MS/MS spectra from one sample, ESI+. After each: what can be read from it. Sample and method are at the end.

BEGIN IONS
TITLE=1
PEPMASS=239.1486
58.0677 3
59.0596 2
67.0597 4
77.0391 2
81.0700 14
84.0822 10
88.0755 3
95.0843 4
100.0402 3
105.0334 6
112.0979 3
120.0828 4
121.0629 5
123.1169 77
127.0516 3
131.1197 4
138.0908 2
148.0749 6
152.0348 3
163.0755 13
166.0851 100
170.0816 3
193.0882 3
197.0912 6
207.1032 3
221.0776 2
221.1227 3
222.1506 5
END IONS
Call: Best ion formula, uncertain: C10H23O6+. The call may need more than this one scan. Eluted at 21 s.

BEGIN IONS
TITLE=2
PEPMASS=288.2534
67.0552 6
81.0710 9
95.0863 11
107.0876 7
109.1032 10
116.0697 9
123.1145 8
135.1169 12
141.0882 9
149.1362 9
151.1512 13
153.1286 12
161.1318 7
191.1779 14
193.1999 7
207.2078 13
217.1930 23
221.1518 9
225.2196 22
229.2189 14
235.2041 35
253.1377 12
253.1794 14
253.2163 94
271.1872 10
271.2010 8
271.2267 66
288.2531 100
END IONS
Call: Likely formula C16H30O3 ([M+NH4]+, ion C16H34NO3+). A better scan would help confirm this. (p = 0.80). Eluted at 52 s.
Peak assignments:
67.0552 C5H7+
95.0863 C7H11+
135.1169 C10H15+
235.2041 C16H27O+
253.2163 C16H29O2+
271.2267 C16H31O3+
288.2531 precursor

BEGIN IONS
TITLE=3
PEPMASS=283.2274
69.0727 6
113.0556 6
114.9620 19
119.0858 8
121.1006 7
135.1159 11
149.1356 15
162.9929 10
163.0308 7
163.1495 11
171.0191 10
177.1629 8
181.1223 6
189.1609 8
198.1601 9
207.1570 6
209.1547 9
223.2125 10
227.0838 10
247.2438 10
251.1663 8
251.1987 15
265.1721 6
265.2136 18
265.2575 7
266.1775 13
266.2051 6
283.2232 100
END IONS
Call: By mass alone: 121.1006 C9H13+. Formula: undetermined. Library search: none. Eluted at 55 s.

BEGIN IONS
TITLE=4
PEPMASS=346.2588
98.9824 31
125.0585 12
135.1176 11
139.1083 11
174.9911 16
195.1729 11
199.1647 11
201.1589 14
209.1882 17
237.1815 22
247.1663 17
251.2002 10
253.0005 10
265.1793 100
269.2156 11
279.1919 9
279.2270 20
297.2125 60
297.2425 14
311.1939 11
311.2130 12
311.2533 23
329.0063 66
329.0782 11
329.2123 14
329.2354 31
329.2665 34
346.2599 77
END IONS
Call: Best ion formula, uncertain: C18H36NO5+. Eluted at 55 s.

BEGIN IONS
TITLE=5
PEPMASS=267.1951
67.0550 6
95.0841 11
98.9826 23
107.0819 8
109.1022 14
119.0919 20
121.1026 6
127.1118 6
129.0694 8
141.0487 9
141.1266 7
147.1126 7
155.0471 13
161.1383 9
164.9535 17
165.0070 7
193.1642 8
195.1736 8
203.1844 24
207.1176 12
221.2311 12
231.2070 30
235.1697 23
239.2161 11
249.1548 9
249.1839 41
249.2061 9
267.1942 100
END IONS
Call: The ion is C16H27O3+. Eluted at 57 s.

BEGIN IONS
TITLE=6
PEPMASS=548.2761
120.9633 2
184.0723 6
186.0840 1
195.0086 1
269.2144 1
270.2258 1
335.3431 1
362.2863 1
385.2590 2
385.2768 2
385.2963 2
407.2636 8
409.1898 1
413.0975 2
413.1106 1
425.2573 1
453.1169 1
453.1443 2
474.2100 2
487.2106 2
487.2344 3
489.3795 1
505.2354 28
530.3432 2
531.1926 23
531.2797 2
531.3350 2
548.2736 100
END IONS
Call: Best ion formula, uncertain: C27H44NNaO7P+. This ion alone may not settle the call. Eluted at 78 s.

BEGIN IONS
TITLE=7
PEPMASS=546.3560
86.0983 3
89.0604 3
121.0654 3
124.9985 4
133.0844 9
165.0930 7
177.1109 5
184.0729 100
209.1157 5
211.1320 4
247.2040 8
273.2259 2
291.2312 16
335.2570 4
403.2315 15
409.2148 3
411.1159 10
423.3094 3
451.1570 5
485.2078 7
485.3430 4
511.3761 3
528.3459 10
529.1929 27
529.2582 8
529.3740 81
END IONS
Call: The ion is C28H53NO7P+. A better scan would help confirm this. Eluted at 83 s.

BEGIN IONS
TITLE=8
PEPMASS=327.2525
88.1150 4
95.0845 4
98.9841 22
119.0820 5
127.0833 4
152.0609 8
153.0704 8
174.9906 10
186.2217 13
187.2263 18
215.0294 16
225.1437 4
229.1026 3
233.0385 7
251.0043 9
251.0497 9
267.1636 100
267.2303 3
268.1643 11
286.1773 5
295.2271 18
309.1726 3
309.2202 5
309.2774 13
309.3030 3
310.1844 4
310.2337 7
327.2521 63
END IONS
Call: Best ion formula, uncertain: C19H35O4+. The call may need more than this one scan. Eluted at 87 s.

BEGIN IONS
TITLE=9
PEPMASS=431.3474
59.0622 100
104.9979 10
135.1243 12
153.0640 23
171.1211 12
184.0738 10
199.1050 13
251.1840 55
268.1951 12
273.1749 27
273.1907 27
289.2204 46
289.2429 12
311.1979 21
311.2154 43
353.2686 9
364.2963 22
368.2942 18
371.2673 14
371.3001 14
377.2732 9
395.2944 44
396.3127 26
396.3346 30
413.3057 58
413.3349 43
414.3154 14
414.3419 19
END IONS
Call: Neutral losses: H2O to 413.3349. Formula: undetermined. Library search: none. Eluted at 88 s.

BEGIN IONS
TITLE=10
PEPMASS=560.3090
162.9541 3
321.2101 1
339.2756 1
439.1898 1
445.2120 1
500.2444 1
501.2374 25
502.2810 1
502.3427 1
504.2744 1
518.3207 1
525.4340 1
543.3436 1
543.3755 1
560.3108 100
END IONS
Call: Tentatively the lipid LPC 18:1 (C26H52NO7P, [M+K]+). (p = 0.67). Eluted at 93 s.
Peak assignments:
501.2374 C23H43KO7P+
560.3108 precursor

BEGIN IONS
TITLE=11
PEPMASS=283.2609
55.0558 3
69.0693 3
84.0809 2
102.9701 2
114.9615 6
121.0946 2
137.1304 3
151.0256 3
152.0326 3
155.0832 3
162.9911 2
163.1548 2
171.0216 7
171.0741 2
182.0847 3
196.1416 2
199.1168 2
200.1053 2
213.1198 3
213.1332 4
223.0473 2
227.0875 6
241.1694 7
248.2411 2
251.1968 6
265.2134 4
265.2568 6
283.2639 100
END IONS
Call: By mass alone: 69.0693 C5H9+. Formula: undetermined. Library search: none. Eluted at 109 s.

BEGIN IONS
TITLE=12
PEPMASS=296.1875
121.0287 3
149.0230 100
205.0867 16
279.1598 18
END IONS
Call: [M+NH4]+ of C16H22O4; probably Dibutyl phthalate, CCCCOC(=O)c1ccccc1C(=O)OCCCC or a near isomer. (p = 0.90). Eluted at 110 s.
Peak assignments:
149.0230 C8H5O3+
279.1598 C16H23O4+
Structure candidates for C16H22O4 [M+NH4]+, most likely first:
Dibutyl phthalate, CCCCOC(=O)c1ccccc1C(=O)OCCCC, p=0.45
Diisobutyl phthalate, CC(C)COC(=O)c1ccccc1C(=O)OCC(C)C, p=0.03
something else, p=0.52

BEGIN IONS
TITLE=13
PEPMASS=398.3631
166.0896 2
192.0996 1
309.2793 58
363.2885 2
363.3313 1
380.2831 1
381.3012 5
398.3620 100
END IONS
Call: The ion is C24H48NO3+. Likely class: Fatty Acyls. A better scan would help confirm this. (p = 0.96). Eluted at 110 s.
Peak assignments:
309.2793 C20H37O2+
398.3620 precursor
Structure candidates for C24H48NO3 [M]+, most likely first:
CCCCCCCCC=CCCCCCCCC(=O)OCC[N+](C)(C)CCO, p=0.26
something else, p=0.74

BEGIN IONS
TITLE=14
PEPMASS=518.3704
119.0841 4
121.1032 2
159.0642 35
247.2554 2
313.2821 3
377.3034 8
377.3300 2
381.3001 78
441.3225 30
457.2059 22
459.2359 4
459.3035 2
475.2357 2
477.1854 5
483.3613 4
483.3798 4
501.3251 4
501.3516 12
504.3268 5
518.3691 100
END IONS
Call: Best ion formula, uncertain: C27H52NO8+. A better scan would help confirm this. (p = 0.72). Eluted at 114 s.
Peak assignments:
159.0642 C7H11O4+
377.3034 C24H41O3+
381.3001 C23H41O4+
441.3225 C25H45O6+
518.3691 precursor
Structure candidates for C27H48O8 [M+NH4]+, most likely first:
2,3-diacetyloxypropyl 12-acetyloxyoctadecanoate, CCCCCCC(CCCCCCCCCCC(=O)OCC(COC(C)=O)OC(C)=O)OC(C)=O, p=0.11
2,3-diacetyloxypropyl 9-acetyloxyoctadecanoate, CCCCCCCCCC(CCCCCCCC(=O)OCC(COC(C)=O)OC(C)=O)OC(C)=O, p=0.08
2,3-diacetyloxypropyl 10-acetyloxyoctadecanoate, CCCCCCCCC(CCCCCCCCC(=O)OCC(COC(C)=O)OC(C)=O)OC(C)=O, p=0.06
1,3-diacetyloxypropan-2-yl 9-acetyloxyoctadecanoate, CCCCCCCCCC(CCCCCCCC(=O)OC(COC(C)=O)COC(C)=O)OC(C)=O, p=0.05
1,3-diacetyloxypropan-2-yl 12-acetyloxyoctadecanoate, CCCCCCC(CCCCCCCCCCC(=O)OC(COC(C)=O)COC(C)=O)OC(C)=O, p=0.05
something else, p=0.65

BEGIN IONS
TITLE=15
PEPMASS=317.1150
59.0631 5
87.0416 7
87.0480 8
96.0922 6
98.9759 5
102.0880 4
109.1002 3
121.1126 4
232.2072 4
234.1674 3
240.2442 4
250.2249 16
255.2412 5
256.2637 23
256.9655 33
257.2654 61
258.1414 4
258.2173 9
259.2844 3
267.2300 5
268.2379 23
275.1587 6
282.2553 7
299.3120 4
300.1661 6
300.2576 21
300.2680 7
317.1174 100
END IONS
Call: Best ion formula, uncertain: C16H22KO4+. This ion alone may not settle the call. Eluted at 115 s.

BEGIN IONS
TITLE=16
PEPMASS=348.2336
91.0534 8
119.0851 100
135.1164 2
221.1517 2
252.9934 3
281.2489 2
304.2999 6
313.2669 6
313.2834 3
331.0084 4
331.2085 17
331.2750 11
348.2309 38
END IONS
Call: Neutral losses: NH3 to 331.2085. By mass alone: 119.0851 C9H11+. Candidate ion formulas, none certain: C24H30NO+ (score 0.35, explains 32%). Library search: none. Eluted at 118 s.

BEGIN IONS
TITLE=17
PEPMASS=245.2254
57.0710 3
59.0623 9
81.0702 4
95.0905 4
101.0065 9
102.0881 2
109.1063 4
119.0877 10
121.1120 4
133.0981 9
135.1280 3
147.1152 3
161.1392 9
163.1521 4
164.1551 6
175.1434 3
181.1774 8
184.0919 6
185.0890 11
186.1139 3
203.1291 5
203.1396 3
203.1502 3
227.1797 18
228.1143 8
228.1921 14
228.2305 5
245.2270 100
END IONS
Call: By mass alone: 81.0702 C6H9+. Formula: undetermined. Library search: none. Eluted at 130 s.

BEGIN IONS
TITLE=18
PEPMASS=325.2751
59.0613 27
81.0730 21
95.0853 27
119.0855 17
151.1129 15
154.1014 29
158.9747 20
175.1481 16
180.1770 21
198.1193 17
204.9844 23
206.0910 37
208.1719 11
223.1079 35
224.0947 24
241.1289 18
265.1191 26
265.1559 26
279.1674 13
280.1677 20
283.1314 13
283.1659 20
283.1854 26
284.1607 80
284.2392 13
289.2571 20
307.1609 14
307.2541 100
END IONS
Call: By mass alone: 119.0855 C9H11+, 95.0853 C7H11+, 59.0613 C2H7N2+. Formula: undetermined. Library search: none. Eluted at 130 s.

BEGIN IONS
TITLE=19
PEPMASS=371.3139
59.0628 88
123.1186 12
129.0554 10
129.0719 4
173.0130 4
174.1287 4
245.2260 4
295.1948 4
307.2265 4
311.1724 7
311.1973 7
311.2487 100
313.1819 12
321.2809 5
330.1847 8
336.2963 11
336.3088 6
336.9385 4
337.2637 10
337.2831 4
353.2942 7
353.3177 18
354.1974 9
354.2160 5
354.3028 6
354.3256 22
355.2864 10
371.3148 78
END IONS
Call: Best ion formula, uncertain: C22H43O4+. A better scan would help confirm this. Eluted at 131 s.

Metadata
Sample origin: Mus musculus
Study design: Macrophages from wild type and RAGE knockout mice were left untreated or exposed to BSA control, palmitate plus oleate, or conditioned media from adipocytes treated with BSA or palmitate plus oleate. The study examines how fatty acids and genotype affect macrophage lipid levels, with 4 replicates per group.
Treatment: palmitate + oleate
Genotype: RAGE knockout
Material: macrophages
Method: QTOF positive mode
Project: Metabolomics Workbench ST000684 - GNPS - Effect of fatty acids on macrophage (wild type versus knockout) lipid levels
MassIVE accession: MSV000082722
